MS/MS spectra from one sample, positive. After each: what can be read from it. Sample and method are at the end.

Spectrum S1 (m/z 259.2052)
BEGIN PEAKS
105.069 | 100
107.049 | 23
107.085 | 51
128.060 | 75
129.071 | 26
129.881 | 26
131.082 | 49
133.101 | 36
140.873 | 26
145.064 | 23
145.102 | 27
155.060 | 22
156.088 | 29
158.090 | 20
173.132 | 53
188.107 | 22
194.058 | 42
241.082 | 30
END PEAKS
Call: Tentative composition C18H27O+. Some main peaks are unassigned, so the spectrum may be mixed. tR 630 s.

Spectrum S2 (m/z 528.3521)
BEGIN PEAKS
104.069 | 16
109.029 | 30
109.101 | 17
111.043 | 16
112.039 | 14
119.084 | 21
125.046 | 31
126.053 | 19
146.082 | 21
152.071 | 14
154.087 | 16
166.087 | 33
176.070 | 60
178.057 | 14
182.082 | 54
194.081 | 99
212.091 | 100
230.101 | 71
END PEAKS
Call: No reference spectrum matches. Candidate ion formulas, none certain: C28H50NO8+ 0.85. If right, neutral C28H49NO8, [M+H]+. Under C28H50NO8+: fragments: 230.101 C10H16NO5+, 212.091 C10H14NO4+, 194.081 C10H12NO3+, 182.082 C9H12NO3+, 176.070 C10H10NO2+, 166.087 C9H12NO2+, 154.087 C8H12NO2+, 152.071 C8H10NO2+, 146.082 C6H12NO3+, 126.053 C6H8NO2+, 119.084 C9H11+, 112.039 C5H6NO2+, 111.043 C6H7O2+, 109.101 C8H13+, 109.029 C6H5O2+, 104.069 C4H10NO2+. tR 653 s.

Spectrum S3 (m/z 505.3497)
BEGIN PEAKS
101.058 | 38 C5H9O2+
105.069 | 50 C8H9+
107.085 | 60 C8H11+
109.101 | 45 C8H13+
111.080 | 45 C7H11O+
121.103 | 34
133.101 | 73
137.096 | 37 C9H13O+
143.085 | 42 C11H11+
145.101 | 34 C11H13+
147.117 | 100 C11H15+
157.100 | 35 C12H13+
181.123 | 33 C11H17O2+
183.116 | 35 C14H15+
219.136 | 33 C14H19O2+
225.164 | 33 C17H21+
239.108 | 41 C16H15O2+
295.129 | 42
END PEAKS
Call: Tentative composition C30H49O6+. Another ion of the same compound would help confirm this. tR 619 s.

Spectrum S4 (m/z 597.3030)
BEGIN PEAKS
109.029 | 23 C6H5O2+
109.101 | 79 C8H13+
111.078 | 23
119.084 | 23 C9H11+
121.100 | 75
123.080 | 16 C8H11O+
123.117 | 63 C9H15+
135.118 | 17
145.100 | 29 C11H13+
147.116 | 18 C11H15+
163.146 | 13
175.148 | 18 C13H19+
177.056 | 14
177.127 | 16 C12H17O+
263.237 | 24 C18H31O+
337.273 | 100 C21H37O3+
393.064 | 14
561.346 | 13
END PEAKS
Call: A weak lead: LPI 18:2, C27H49O12P, [M+H]+. tR 644 s.

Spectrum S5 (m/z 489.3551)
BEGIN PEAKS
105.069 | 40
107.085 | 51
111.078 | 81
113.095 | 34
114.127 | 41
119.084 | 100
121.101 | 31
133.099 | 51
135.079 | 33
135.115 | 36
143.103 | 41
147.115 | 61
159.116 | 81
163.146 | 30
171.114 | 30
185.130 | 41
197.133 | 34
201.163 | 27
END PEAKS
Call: Tentative composition C30H49O5+. tR 662 s.

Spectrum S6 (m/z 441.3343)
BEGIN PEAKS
105.070 | 75 C8H9+
107.084 | 30 C8H11+
111.078 | 27
119.084 | 77 C9H11+
121.100 | 100
129.068 | 26
131.086 | 34 C10H11+
135.117 | 33 C10H15+
145.098 | 85
147.116 | 52 C11H15+
149.131 | 29 C11H17+
151.147 | 26 C11H19+
156.093 | 25
159.117 | 32 C12H15+
163.149 | 30 C12H19+
175.149 | 25 C13H19+
187.147 | 22 C14H19+
211.149 | 26 C16H19+
END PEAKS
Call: Tentative composition C29H45O3+. Another ion of the same compound would help confirm this. tR 661 s.

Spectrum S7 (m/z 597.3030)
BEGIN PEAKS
105.070 | 24 C8H9+
107.085 | 29 C8H11+
109.065 | 10 C7H9O+
109.101 | 41 C8H13+
119.084 | 27 C9H11+
121.100 | 23
123.081 | 8
123.117 | 30 C9H15+
133.101 | 8
135.116 | 19 C10H15+
147.118 | 10 C11H15+
155.010 | 61 C3H8O5P+
161.130 | 8
173.022 | 7
225.123 | 7 C9H22O4P+
261.036 | 13 C6H14O9P+
263.234 | 10
337.272 | 100 C21H37O3+
END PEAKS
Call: A weak lead: LPI 18:2, C27H49O12P, [M+H]+. tR 663 s.

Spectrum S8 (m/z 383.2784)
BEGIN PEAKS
105.070 | 52 C8H9+
107.085 | 100 C8H11+
109.101 | 49 C8H13+
116.059 | 19
117.070 | 24 C9H9+
119.084 | 58 C9H11+
121.102 | 27
123.079 | 47 C8H11O+
125.058 | 27 C7H9O2+
130.063 | 19
133.100 | 20
145.101 | 29 C11H13+
149.093 | 22
151.080 | 19
159.117 | 41 C12H15+
193.122 | 26 C12H17O2+
214.101 | 41
238.155 | 24
END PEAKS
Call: Tentative composition C22H39O5+. tR 635 s.

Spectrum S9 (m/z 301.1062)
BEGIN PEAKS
115.053 | 62 C9H7+
127.055 | 21
133.029 | 26 C8H5O2+
143.048 | 31 C10H7O+
151.053 | 31 C12H7+
152.062 | 70
155.083 | 22
157.065 | 20 C11H9O+
165.068 | 27 C13H9+
167.085 | 25 C13H11+
171.079 | 21 C12H11O+
176.061 | 100
177.069 | 88 C14H9+
178.076 | 25
183.042 | 27 C12H7O2+
195.080 | 33 C14H11O+
205.065 | 88 C15H9O+ loss of C2H8O4
223.075 | 22 C15H11O2+ loss of C2H6O3
END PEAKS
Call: Ion C17H17O5+, likely [M+H]+ of C17H16O5; structure open. tR 627 s.
Possible structures for C17H16O5 [M+H]+ (probability): 0.10 COC(=O)C12OC1(CC=C(C)C)C(=O)c1ccccc1C2=O; 0.06 COC(=O)C1=C2C=CC(C)(C)OC2(O)c2ccccc2C1=O; 0.84 none of these

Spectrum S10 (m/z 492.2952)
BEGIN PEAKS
103.053 | 8 C8H7+
119.084 | 9 C9H11+
121.100 | 10
123.118 | 9 C9H15+
125.096 | 9 C8H13O+
145.027 | 8 C9H5O2+
159.113 | 8
164.114 | 8
178.085 | 9 C10H12NO2+
187.073 | 11 C12H11O2+
188.071 | 10 C11H10NO2+
204.066 | 27 C11H10NO3+
216.064 | 14 C12H10NO3+
232.059 | 100 C12H10NO4+
250.069 | 11 C12H12NO5+
252.086 | 19 C12H14NO5+
286.090 | 89 C12H16NO7+
362.163 | 9
END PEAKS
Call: Tentative composition C27H42NO7+. tR 653 s.

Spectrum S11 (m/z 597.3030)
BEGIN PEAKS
105.070 | 12 C8H9+
107.085 | 24 C8H11+
109.027 | 10
109.065 | 8 C7H9O+
109.101 | 53 C8H13+
111.080 | 7 C7H11O+
119.084 | 16 C9H11+
121.100 | 19
123.116 | 12 C9H15+
133.101 | 9
135.117 | 17 C10H15+
149.131 | 13 C11H17+
151.148 | 11 C11H19+
155.011 | 56
161.130 | 9 C12H17+
173.020 | 10 C3H10O6P+
263.235 | 12 C18H31O+
337.273 | 100 C21H37O3+
END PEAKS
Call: A weak lead: LPI 18:2, C27H49O12P, [M+H]+. tR 661 s.

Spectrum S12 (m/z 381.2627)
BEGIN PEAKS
101.059 | 26 C5H9O2+
105.069 | 21 C8H9+
107.086 | 18 C8H11+
110.082 | 14
111.081 | 19 C7H11O+
123.082 | 21
125.058 | 13
135.118 | 21
137.095 | 30 C9H13O+
139.074 | 53 C8H11O2+
153.052 | 15
161.130 | 19
167.070 | 58 C9H11O3+
181.119 | 20
191.103 | 14
210.126 | 100
363.248 | 20 C22H35O4+ loss of H2O
381.264 | 25 C22H37O5+ precursor
END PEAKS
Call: Tentative composition C22H37O5+. tR 623 s.

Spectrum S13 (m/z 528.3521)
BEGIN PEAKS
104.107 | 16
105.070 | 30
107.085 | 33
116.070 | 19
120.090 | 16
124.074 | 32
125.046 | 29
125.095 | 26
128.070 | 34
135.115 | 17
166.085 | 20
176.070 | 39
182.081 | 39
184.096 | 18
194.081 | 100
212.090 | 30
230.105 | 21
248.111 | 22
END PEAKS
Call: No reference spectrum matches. Candidate ion formulas, none certain: C28H50NO8+ 0.60. Under C28H50NO8+: fragment formulas: 248.111 C10H18NO6+, 212.090 C10H14NO4+, 194.081 C10H12NO3+, 184.096 C9H14NO3+, 182.081 C9H12NO3+, 176.070 C10H10NO2+, 166.085 C9H12NO2+, 135.115 C10H15+, 128.070 C6H10NO2+, 125.095 C8H13O+, 124.074 C7H10NO+, 116.070 C5H10NO2+, 107.085 C8H11+, 105.070 C8H9+, 104.107 C5H14NO+. tR 656 s.

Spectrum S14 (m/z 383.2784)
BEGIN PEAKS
105.070 | 62 C8H9+
107.085 | 100 C8H11+
109.065 | 25 C7H9O+
109.101 | 48 C8H13+
117.070 | 43 C9H9+
119.086 | 49 C9H11+
121.099 | 37
123.116 | 29 C9H15+
131.085 | 42 C10H11+
135.116 | 29 C10H15+
145.098 | 20
147.082 | 35
147.116 | 24 C11H15+
157.100 | 31 C12H13+
159.118 | 36
165.090 | 75 C10H13O2+
173.131 | 38 C13H17+
315.060 | 21
END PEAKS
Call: Tentative composition C22H39O5+. tR 624 s.

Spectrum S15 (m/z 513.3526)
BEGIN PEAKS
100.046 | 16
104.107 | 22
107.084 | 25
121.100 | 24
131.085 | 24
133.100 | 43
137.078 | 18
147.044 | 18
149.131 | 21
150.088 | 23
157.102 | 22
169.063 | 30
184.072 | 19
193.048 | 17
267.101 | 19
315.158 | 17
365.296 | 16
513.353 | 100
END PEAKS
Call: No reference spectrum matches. No confident formula. By mass alone: 157.102 C12H13+, 131.085 C10H11+, 104.107 C5H14NO+. Often a marker: 104.107 (choline); isomers are possible. tR 633 s.

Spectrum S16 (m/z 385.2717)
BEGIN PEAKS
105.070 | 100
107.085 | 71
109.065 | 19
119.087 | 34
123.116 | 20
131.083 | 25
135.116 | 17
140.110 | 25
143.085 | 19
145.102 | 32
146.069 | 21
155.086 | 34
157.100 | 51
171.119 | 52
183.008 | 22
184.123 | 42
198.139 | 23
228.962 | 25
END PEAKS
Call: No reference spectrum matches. No confident formula. By mass alone: 145.102 C11H13+, 135.116 C10H15+, 123.116 C9H15+, 107.085 C8H11+, 105.070 C8H9+. tR 615 s.

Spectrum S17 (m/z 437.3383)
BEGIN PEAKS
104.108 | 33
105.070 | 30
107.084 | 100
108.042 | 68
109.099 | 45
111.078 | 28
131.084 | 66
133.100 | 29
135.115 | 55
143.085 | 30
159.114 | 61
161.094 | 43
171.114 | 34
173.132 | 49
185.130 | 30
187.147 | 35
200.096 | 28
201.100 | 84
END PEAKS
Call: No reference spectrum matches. No confident formula. By mass alone: 105.070 C8H9+, 104.108 C5H14NO+. Often a marker: 104.108 (choline); isomers are possible. tR 619 s.

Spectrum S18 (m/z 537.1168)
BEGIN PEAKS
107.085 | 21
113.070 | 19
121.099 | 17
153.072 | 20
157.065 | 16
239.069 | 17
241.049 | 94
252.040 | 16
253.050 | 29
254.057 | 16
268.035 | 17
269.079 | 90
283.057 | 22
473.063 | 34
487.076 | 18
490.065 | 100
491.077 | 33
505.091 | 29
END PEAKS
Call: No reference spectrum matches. Candidate ion formulas, none certain: C31H21O9+ 0.35. Mass differences fit CH4O to 505.091. By mass alone: 107.085 C8H11+. tR 645 s.

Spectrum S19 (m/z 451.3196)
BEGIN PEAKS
107.086 | 100 C8H11+
111.079 | 54 C7H11O+
117.070 | 32 C9H9+
119.084 | 46 C9H11+
121.102 | 51
123.078 | 23
123.117 | 39 C9H15+
124.968 | 23
131.086 | 32 C10H11+
133.101 | 57
143.085 | 86 C11H11+
145.097 | 31
151.075 | 29 C9H11O2+
159.118 | 45 C12H15+
175.146 | 24 C13H19+
177.127 | 27 C12H17O+
190.048 | 25
281.190 | 29 C20H25O+
END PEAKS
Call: Tentative composition C30H43O3+. tR 651 s.

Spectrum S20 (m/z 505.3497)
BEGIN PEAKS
105.069 | 48 C8H9+
107.085 | 100 C8H11+
109.065 | 41 C7H9O+
113.062 | 25
119.084 | 28 C9H11+
120.088 | 24
123.080 | 58 C8H11O+
125.100 | 25
128.033 | 24
133.100 | 29
135.078 | 28
137.058 | 36 C8H9O2+
139.115 | 28
158.095 | 24
159.118 | 46 C12H15+
182.154 | 26
185.129 | 21
197.133 | 21 C15H17+
END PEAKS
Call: Tentative composition C30H49O6+. Another ion of the same compound would help confirm this. tR 616 s.

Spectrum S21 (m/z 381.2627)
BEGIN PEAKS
105.069 | 60 C8H9+
107.085 | 62 C8H11+
109.063 | 34
109.101 | 38 C8H13+
123.079 | 45 C8H11O+
125.059 | 21 C7H9O2+
133.101 | 29
135.078 | 46
138.065 | 42
139.076 | 50 C8H11O2+
141.971 | 23
148.119 | 25
149.093 | 24
157.100 | 42 C12H13+
159.118 | 19 C12H15+
165.046 | 20
167.069 | 52 C9H11O3+
210.126 | 100
END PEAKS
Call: Ion C22H37O5+, likely [M+H]+ of C22H36O5; structure open. tR 624 s.

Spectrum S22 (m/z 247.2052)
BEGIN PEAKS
105.070 | 37 C8H9+
107.049 | 100 C7H7O+
107.085 | 6 C8H11+
115.056 | 12
117.069 | 29 C9H9+
119.084 | 6 C9H11+
121.065 | 13 C8H9O+
129.068 | 15
131.086 | 12 C10H11+
133.100 | 17
143.089 | 8
146.107 | 8
149.102 | 11
158.071 | 15
177.089 | 9
218.083 | 11
END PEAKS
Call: Ion C17H27O+, likely [M+H]+ of C17H26O; structure open. tR 666 s.
Possible structures for C17H26O [M+H]+ (probability): 0.21 heptadeca-1,7,9-trien-4-yn-3-ol, C=CC(O)C#CCC=CC=CCCCCCCC; 0.04 3,3-dimethyl-4,6-di(propan-2-yl)-1,2-dihydroinden-5-ol, CC(C)c1cc2c(c(C(C)C)c1O)C(C)(C)CC2; 0.04 2,6-ditert-butyl-4-prop-2-enylphenol, C=CCc1cc(C(C)(C)C)c(O)c(C(C)(C)C)c1; 0.71 none of these

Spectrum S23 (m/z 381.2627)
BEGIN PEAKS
105.068 | 35 C8H9+
107.086 | 100 C8H11+
109.065 | 71 C7H9O+
109.101 | 32 C8H13+
119.085 | 54 C9H11+
121.064 | 40 C8H9O+
123.078 | 44
131.078 | 30
133.099 | 29
135.080 | 37 C9H11O+
135.118 | 28
139.037 | 27
151.076 | 52
166.060 | 28
181.120 | 37 C11H17O2+
261.184 | 25 C17H25O2+
277.178 | 32 C17H25O3+
319.271 | 34
END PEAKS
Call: Tentative composition C22H37O5+. tR 630 s.

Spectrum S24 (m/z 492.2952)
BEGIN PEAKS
107.085 | 9 C8H11+
119.084 | 10 C9H11+
121.102 | 8
133.101 | 7
134.097 | 7 C9H12N+
136.074 | 19
162.053 | 21
180.065 | 14 C9H10NO3+
190.048 | 7 C10H8NO3+
204.065 | 7 C11H10NO3+
216.066 | 14 C12H10NO3+
222.072 | 6
232.059 | 99 C12H10NO4+
250.071 | 8 C12H12NO5+
252.086 | 33 C12H14NO5+
286.091 | 100 C12H16NO7+
340.150 | 7
474.282 | 8 C27H40NO6+ loss of H2O
END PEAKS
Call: Tentatively Funiculosin, CCC(C)CC(C)C=C(C)C1OC(c2c(O)c(C3C(O)C(O)C(O)C3O)cn(C)c2=O)CC=C1C (C27H41NO7, [M+H]+). tR 652 s.
Possible structures for C27H41NO7 [M+H]+ (probability): 0.54 Funiculosin, CCC(C)CC(C)C=C(C)C1OC(c2c(O)c(C3C(O)C(O)C(O)C3O)cn(C)c2=O)CC=C1C; 0.46 none of these

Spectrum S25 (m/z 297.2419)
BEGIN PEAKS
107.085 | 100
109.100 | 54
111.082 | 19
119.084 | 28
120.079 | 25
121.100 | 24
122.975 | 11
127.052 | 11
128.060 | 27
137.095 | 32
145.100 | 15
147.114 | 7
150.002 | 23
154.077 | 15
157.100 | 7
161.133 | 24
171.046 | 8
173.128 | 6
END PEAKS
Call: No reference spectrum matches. Candidate ion formulas, none certain: C18H33O3+ 0.70. Under C18H33O3+: assigned ions: 161.133 C12H17+, 157.100 C12H13+, 145.100 C11H13+, 137.095 C9H13O+, 119.084 C9H11+, 109.100 C8H13+, 107.085 C8H11+. tR 664 s.

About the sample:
Species: Oldenlandia diffusa
MS platform: 6545 Q-TOF LC/MS
Preparation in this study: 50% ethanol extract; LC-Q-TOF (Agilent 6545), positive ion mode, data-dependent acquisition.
Run details: material: herbal medicine (traditional Chinese medicine) extract; extract: 50% ethanol
Title: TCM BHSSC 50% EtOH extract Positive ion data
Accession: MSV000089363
